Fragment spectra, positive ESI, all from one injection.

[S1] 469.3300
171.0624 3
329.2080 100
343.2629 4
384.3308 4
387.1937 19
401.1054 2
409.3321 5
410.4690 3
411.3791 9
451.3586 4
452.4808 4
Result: Best ion formula, uncertain: C28H46NaO4+. A better scan would help confirm this. Retention 32.0 min.

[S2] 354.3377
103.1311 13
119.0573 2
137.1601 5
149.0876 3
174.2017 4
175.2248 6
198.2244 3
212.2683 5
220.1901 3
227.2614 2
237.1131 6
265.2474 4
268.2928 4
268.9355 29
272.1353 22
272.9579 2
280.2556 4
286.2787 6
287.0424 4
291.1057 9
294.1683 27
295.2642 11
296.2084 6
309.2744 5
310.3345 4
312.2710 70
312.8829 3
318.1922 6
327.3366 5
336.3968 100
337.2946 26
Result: Best ion formula, uncertain: C22H44NO2+. A better scan would help confirm this. Some main peaks are unassigned, so the spectrum may be mixed. Retention 32.0 min.

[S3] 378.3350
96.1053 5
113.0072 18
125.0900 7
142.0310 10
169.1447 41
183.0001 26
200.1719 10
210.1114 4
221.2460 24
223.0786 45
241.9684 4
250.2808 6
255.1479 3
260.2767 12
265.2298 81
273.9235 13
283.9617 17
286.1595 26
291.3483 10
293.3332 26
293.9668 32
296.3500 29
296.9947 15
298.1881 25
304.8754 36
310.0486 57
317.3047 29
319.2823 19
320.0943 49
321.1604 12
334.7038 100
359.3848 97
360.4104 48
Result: Best ion formula, uncertain: C22H45NNaO2+. This ion alone may not settle the call. Some main peaks are unassigned, so the spectrum may be mixed. Retention 32.0 min.

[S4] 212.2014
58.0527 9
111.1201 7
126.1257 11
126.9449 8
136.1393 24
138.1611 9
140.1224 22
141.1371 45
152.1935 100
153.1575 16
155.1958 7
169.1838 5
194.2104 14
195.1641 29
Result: Best ion formula, uncertain: C13H26NO+. A better scan would help confirm this. Some main peaks are unassigned, so the spectrum may be mixed. Retention 32.0 min.

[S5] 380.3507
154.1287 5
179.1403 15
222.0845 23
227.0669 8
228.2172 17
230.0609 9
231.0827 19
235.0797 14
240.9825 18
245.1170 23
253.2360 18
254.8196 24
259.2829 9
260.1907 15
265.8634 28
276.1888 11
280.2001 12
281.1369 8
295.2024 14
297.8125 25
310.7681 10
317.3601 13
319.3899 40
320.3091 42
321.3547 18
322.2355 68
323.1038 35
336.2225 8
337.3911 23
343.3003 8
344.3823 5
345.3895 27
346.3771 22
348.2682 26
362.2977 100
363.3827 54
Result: Ion formula C22H47NNaO2+; adduct and structure open. This ion alone may not settle the call. Retention 32.0 min.

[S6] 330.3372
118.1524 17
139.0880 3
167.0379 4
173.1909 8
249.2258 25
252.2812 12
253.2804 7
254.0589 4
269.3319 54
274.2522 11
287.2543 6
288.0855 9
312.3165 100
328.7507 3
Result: Ion formula C20H44NO2+; adduct and structure open. Some main peaks are unassigned, so the spectrum may be mixed. Retention 32.1 min.

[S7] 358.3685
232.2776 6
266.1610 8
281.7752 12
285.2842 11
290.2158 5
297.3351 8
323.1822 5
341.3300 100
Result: Ion formula C22H48NO2+; adduct and structure open. Retention 32.1 min.

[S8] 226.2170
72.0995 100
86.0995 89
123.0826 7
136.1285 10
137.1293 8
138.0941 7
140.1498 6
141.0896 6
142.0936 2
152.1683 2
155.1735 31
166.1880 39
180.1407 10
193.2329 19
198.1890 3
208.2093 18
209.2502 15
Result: Best ion formula, uncertain: C14H28NO+. A better scan would help confirm this. Some main peaks are unassigned, so the spectrum may be mixed. Retention 32.1 min.

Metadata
Source: Homo sapiens
Mass spectrometer: LTQ Orbitrap Velos
Treatment: viral protein NSP4 plasmid
Material: cells
Strain: HEK293T
Time: 48 h
Dataset: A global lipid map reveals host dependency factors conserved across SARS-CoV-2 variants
